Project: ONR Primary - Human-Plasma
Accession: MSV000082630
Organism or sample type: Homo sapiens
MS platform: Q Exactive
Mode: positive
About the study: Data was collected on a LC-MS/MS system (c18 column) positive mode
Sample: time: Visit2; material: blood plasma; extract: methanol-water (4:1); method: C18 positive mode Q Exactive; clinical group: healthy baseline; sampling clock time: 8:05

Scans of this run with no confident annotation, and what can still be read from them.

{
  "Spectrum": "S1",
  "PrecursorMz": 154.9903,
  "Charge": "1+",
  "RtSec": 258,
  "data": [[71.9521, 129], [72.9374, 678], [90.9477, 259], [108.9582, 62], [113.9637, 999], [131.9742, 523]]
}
Reads as inorganic or metal-containing ion. Estimated probability 0.80.

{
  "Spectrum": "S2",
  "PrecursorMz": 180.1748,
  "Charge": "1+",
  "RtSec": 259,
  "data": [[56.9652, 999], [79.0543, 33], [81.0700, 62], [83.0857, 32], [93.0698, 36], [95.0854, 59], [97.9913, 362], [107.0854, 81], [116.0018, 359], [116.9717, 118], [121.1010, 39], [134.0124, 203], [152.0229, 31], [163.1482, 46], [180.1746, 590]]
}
Composition C12H22N+; not identified further. May be an in-source fragment. Some main peaks are unassigned, so the spectrum may be mixed.

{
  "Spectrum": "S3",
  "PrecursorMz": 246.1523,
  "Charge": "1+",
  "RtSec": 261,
  "data": [[55.0183, 71, "C3H3O+"], [55.0547, 72, "C4H7+"], [57.0704, 57, "C4H9+"], [58.9954, 177, "C2H3S+"], [67.0545, 311, "C5H7+"], [69.0702, 350, "C5H9+"], [76.0218, 238, "C2H6NS+"], [81.0700, 584, "C6H9+"], [83.0856, 277, "C6H11+"], [86.9901, 202, "C3H3OS+"], [87.0262, 543, "C4H7S+"], [88.0213, 49, "C3H6NS+"], [101.0419, 279, "C5H9S+"], [105.0004, 75, "C3H5O2S+"], [116.0526, 90, "C5H10NS+"], [123.1169, 60, "C9H15+"], [124.0869, 380], [142.1591, 999, "C9H20N+"], [143.1623, 55], [157.1048, 75, "C9H17S+ (loss of C3H7NO2)"], [166.1576, 43], [200.1469, 414, "C11H22NS+ (loss of CH2O2)"], [200.9254, 42], [229.1261, 788, "C12H21O2S+ (loss of NH3)"], [230.1301, 68], [246.1524, 824, "C12H24NO2S+ precursor"]]
}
[M+H]+ of C12H23NO2S; best candidate, uncertain: 2-octyl-1,3-thiazolidine-4-carboxylic acid, CCCCCCCCC1NC(C(=O)O)CS1. Likely class: Carboxylic acids and derivatives. Estimated probability 0.70.
Possible structures for C12H23NO2S [M+H]+ (probability): 2-octyl-1,3-thiazolidine-4-carboxylic acid, CCCCCCCCC1NC(C(=O)O)CS1: 70%; none of these: 30%

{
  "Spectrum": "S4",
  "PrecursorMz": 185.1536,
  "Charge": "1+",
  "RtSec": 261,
  "data": [[67.0546, 313, "C5H7+"], [69.0702, 43, "C5H9+"], [71.0495, 156, "C4H7O+"], [81.0699, 135, "C6H9+"], [83.0857, 84, "C6H11+"], [84.9598, 999], [85.0651, 48, "C5H9O+"], [93.0698, 224, "C7H9+ (loss of C4H12O2)"], [97.1010, 40], [102.9705, 201], [107.0856, 140, "C8H11+ (loss of C3H10O2)"], [109.1013, 394, "C8H13+ (loss of C3H8O2)"], [120.9647, 46], [121.1014, 68, "C9H13+ (loss of C2H8O2)"], [123.1170, 59, "C9H15+ (loss of C2H6O2)"], [134.0123, 41], [143.9969, 63], [149.1323, 183, "C11H17+ (loss of 2 H2O)"], [152.1433, 38], [162.0069, 276], [185.1534, 251, "C11H21O2+ precursor"]]
}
Composition C11H21O2+; not identified further. Estimated probability 1.00.
Possible structures (probability): undecane-2,10-dione, CC(=O)CCCCCCCC(C)=O as [M+H]+: 11%; 4,6-dihydroxy-9-methyldecan-2-one, CC(=O)CC(O)CC(O)CCC(C)C as [M+H-H2O]+: 4%; none of these: 85%

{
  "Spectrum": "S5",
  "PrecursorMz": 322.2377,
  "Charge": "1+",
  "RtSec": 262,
  "data": [[126.8273, 46], [126.8970, 43], [272.2012, 148, "C18H26NO+ (loss of CH6O2)"], [304.2264, 999, "C19H30NO2+ (loss of H2O)"], [322.2362, 335, "C19H32NO3+ precursor"]]
}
Likely formula C19H31NO3 ([M+H]+, ion C19H32NO3+). Estimated probability 0.72.
Possible structures for C19H31NO3 [M+H]+ (probability): CCCCCCCCC1CCC(O)c2[nH]c(C)c(OC)c(=O)c21: 15%; CCCCCCCCC1CCCc2[nH]c(CO)c(OC)c(=O)c21: 4%; none of these: 81%

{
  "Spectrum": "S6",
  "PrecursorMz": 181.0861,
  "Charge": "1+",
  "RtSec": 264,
  "data": [[56.9653, 331], [57.0339, 13, "C3H5O+"], [67.0545, 15, "C5H7+"], [71.0494, 92, "C4H7O+"], [79.0544, 38, "C6H7+"], [91.0543, 14, "C7H7+ (loss of C3H6O3)"], [93.0334, 25, "C6H5O+ (loss of C4H8O2)"], [93.0700, 34, "C7H9+ (loss of C3H4O3)"], [95.0855, 37, "C7H11+ (loss of C3H2O3)"], [97.9913, 116], [107.0855, 36, "C8H11+ (loss of C2H2O3)"], [113.0234, 28, "C5H5O3+ (loss of C5H8)"], [116.0018, 103], [116.9718, 163], [121.0283, 49, "C7H5O2+ (loss of C3H8O)"], [134.0124, 53], [135.0073, 13], [135.0441, 58, "C8H7O2+ (loss of C2H6O)"], [135.0802, 59, "C9H11O+ (loss of CH2O2)"], [139.0389, 244, "C7H7O3+ (loss of C3H6)"], [139.9881, 51], [140.0682, 74], [140.9510, 28], [148.9616, 21], [152.0467, 24], [153.0545, 205, "C8H9O3+ (loss of C2H4)"], [163.0753, 299, "C10H11O2+ (loss of H2O)"], [181.0859, 999, "C10H13O3+ precursor"]]
}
Likely formula C10H12O3 ([M+H]+, ion C10H13O3+). Estimated probability 0.77.
Possible structures for C10H12O3 [M+H]+ (probability): 1-(2,4-Dihydroxyphenyl)-1-butanone, CCCC(=O)c1ccc(O)cc1O: 7%; 4-hydroxy-6-[(E)-pent-1-enyl]pyran-2-one, CCCC=Cc1cc(O)cc(=O)o1: 5%; none of these: 88%

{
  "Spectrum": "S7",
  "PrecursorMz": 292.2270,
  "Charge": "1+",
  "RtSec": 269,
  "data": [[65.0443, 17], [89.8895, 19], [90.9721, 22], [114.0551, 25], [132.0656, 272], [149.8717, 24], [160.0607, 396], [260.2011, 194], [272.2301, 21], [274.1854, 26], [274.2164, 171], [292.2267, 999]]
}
Composition C18H30NO2+; not identified further. This scan alone may not settle the call.

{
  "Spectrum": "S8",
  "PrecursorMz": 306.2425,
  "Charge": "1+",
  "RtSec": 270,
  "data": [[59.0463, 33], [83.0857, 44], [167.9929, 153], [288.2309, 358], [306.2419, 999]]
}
Tentative composition C19H32NO2+.
